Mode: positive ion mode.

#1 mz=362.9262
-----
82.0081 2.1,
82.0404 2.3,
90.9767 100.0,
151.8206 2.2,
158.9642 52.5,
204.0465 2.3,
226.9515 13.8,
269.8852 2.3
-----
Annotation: Likely salt cluster ion: C5H5O10Na6+. It comes off at 9.0 min.

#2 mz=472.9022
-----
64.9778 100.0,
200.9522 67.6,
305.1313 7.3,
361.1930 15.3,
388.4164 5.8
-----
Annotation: Reads as inorganic or metal-containing ion. It comes off at 9.1 min.

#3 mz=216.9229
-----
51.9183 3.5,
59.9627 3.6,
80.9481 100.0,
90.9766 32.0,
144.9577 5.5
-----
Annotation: Reads as inorganic or metal-containing ion. It comes off at 9.1 min.

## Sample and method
Source given for the study: environmental samples
Acquired on: Q Exactive
Method: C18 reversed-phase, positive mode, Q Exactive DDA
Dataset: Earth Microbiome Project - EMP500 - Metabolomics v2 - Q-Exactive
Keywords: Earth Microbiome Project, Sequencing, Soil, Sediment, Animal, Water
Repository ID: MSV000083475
